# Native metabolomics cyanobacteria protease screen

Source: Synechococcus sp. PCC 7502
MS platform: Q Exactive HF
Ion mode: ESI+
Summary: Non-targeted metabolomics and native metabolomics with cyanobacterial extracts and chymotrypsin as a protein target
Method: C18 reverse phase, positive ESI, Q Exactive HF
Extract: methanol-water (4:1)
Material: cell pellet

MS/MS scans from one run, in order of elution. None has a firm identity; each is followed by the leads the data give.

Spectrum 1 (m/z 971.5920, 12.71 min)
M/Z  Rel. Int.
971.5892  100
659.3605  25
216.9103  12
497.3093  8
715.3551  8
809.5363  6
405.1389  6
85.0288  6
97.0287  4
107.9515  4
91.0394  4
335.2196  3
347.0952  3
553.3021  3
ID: Low-mass fragments fit 97.0287 C5H5O2+, 91.0394 C3H7O3+, 85.0288 C4H5O2+. Formula: undetermined. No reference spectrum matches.

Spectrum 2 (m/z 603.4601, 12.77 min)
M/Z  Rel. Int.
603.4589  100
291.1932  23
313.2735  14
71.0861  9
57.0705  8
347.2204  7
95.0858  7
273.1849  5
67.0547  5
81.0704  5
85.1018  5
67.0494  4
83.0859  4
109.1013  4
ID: Tentative composition C35H64NaO6+. The call may need more than this one scan.
Peak assignments: 603.4589 precursor; 347.2204 C19H32NaO4+; 291.1932 C16H28NaO3+; 273.1849 C18H25O2+; 109.1013 C8H13+; 95.0858 C7H11+; 85.1018 C6H13+; 83.0859 C6H11+; 81.0704 C6H9+; 71.0861 C5H11+; 67.0547 C5H7+; 57.0705 C4H9+

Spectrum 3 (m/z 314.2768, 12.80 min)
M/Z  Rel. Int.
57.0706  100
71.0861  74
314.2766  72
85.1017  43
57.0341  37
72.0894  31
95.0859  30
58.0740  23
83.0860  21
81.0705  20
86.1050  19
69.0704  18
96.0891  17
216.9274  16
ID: Low-mass fragments fit 95.0859 C7H11+, 85.1017 C6H13+, 83.0860 C6H11+, 81.0705 C6H9+, 71.0861 C5H11+, 69.0704 C5H9+, 57.0341 C3H5O+. Formula: undetermined. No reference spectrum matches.
